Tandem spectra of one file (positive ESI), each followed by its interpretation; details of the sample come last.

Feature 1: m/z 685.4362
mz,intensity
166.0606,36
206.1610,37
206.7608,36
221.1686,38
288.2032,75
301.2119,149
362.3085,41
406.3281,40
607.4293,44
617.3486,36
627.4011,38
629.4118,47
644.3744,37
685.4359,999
Ion formula probably C42H63NaO4P+. This ion alone may not settle the call. Observed at 538 s.

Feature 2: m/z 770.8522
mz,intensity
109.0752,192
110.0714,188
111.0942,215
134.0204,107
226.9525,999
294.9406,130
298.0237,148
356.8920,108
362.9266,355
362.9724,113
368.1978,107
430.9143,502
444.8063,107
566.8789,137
Probably not a sample metabolite as such: salt cluster ion, C11H7O18F6Na10+. This scan alone may not settle the call. Observed at 791 s.

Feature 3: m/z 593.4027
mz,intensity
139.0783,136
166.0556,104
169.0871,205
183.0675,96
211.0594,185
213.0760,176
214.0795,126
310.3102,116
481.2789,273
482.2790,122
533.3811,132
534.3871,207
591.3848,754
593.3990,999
Likely formula C32H58O8 ([M+Na]+, ion C32H58NaO8+). Observed at 607 s.

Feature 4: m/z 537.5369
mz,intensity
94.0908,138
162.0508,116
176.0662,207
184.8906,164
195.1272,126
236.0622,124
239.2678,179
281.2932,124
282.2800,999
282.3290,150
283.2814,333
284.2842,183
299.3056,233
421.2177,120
Ion formula probably C34H69N2O2+. Observed at 665 s.

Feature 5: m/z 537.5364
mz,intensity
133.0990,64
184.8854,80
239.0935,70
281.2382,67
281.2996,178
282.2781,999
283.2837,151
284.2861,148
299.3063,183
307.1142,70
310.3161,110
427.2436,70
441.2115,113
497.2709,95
Ion formula probably C34H69N2O2+. Observed at 630 s.
Candidates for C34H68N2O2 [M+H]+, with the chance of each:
- 38% N-[2-(hexadecanoylamino)ethyl]hexadecanamide, CCCCCCCCCCCCCCCC(=O)NCCNC(=O)CCCCCCCCCCCCCCC
- 62% none of these
Assigned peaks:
- m/z 282.2781 C18H36NO+
- m/z 299.3063 C18H39N2O+

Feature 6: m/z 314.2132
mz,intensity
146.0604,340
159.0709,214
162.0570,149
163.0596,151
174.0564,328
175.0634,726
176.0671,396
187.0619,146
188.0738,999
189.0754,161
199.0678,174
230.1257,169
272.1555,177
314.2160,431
Ion formula probably C20H28NO2+. Much of the strong signal is not assigned to this ion. Observed at 754 s.

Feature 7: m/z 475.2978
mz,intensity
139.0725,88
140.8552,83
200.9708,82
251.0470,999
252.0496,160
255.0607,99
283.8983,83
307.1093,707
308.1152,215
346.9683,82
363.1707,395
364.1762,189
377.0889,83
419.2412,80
Ion formula probably C28H44O4P+. This scan alone may not settle the call. Observed at 502 s.
Candidates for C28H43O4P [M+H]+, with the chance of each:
- 21% CC(C)(C)CC(C)(C)c1ccc(OP(=O)(O)Oc2ccc(C(C)(C)CC(C)(C)C)cc2)cc1
- 7% bis(4-tert-butylphenyl) 2-ethylhexyl phosphate, CCCCC(CC)COP(=O)(Oc1ccc(C(C)(C)C)cc1)Oc1ccc(C(C)(C)C)cc1
- 6% bis(2,4-ditert-butylphenyl) hydrogen phosphate, CC(C)(C)c1ccc(OP(=O)(O)Oc2ccc(C(C)(C)C)cc2C(C)(C)C)c(C(C)(C)C)c1
- 4% bis(4-octylphenyl) hydrogen phosphate, CCCCCCCCc1ccc(OP(=O)(O)Oc2ccc(CCCCCCCC)cc2)cc1
- 3% 2-hexyldecyl diphenyl phosphate, CCCCCCCCC(CCCCCC)COP(=O)(Oc1ccccc1)Oc1ccccc1
- 59% none of these
Assigned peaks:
- m/z 307.1093 C16H20O4P+ (loss of C12H24)
- m/z 363.1707 C20H28O4P+ (loss of C8H16)

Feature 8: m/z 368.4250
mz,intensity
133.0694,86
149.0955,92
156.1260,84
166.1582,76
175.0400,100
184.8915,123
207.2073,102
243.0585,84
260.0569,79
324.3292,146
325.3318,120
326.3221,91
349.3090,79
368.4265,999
Ion formula probably C25H54N+. This scan alone may not settle the call. Observed at 627 s.

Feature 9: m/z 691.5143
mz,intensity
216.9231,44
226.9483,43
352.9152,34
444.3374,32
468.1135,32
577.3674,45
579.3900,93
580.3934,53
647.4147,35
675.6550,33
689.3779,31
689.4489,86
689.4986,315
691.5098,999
Ion formula probably C39H72NaO8+. This ion alone may not settle the call. Observed at 743 s.

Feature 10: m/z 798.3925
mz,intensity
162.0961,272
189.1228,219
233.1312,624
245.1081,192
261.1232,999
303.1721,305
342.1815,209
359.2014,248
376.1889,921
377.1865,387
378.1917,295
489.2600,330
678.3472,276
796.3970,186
Likely formula C40H55N5O12 ([M+H]+, ion C40H56N5O12+). This scan alone may not settle the call. Observed at 268 s.
Assigned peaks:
- m/z 189.1228 C8H17N2O3+
- m/z 233.1312 C18H17+
- m/z 261.1232 C14H17N2O3+
- m/z 303.1721 C22H23O+

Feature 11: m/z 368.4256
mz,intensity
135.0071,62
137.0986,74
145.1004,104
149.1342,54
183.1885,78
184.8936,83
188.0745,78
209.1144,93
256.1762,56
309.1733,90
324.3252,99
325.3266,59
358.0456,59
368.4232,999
Ion formula probably C25H54N+. This scan alone may not settle the call. Observed at 597 s.

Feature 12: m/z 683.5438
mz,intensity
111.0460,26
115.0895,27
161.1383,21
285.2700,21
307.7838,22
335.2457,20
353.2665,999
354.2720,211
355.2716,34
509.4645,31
Ion formula C38H76NaO8+; adduct and structure open. This scan alone may not settle the call. Observed at 499 s.

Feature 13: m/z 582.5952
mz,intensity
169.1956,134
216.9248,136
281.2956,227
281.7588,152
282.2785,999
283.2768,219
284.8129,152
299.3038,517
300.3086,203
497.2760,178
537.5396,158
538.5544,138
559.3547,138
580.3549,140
Ion formula C36H76N3O2+; adduct and structure open. This ion alone may not settle the call. Much of the strong signal is not assigned to this ion. Observed at 633 s.

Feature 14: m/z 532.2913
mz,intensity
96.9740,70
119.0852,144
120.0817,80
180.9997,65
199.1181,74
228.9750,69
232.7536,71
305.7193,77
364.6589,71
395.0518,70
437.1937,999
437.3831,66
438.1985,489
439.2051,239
Small ions: 119.0852 C9H11+. No formula scored well. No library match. Observed at 371 s.

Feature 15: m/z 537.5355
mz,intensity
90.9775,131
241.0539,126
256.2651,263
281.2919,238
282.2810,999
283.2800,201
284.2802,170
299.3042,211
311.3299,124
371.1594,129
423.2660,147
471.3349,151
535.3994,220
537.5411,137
Ion formula probably C34H69N2O2+. Observed at 645 s.

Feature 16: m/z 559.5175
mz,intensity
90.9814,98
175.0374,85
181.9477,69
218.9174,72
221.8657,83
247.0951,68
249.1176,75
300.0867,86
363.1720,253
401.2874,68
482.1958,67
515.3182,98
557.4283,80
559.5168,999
Ion formula probably C34H68N2NaO2+. This ion alone may not settle the call. Observed at 627 s.

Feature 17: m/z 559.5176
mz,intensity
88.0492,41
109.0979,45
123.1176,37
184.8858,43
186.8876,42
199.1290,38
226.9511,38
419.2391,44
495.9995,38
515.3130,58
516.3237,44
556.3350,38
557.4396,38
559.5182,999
Ion formula probably C34H68N2NaO2+. This ion alone may not settle the call. Observed at 630 s.

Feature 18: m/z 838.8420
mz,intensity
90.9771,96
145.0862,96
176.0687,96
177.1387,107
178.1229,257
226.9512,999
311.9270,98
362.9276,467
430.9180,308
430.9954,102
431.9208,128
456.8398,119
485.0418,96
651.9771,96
Probably not a sample metabolite as such: salt cluster ion, C12H12O24Na13+. This scan alone may not settle the call. Observed at 791 s.

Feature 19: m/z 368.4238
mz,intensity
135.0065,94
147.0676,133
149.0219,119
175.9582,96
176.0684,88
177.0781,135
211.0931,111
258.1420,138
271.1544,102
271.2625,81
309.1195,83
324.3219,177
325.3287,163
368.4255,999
Ion formula probably C25H54N+. This scan alone may not settle the call. Much of the strong signal is not assigned to this ion. Observed at 723 s.

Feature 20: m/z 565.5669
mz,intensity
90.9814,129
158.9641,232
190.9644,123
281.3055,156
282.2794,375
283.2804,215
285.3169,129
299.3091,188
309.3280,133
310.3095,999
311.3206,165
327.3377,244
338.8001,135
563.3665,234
Ion formula probably C36H73N2O2+. Observed at 643 s.

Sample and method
Species named by the depositors: Homo sapiens
Acquired on: maXis
Study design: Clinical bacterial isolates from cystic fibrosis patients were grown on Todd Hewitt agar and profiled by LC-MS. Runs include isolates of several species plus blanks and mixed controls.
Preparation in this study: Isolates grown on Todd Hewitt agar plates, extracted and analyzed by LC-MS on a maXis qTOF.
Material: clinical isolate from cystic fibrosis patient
Medium: Todd Hewitt agar
Title: CF Strains Todd Hewitt Agar
MassIVE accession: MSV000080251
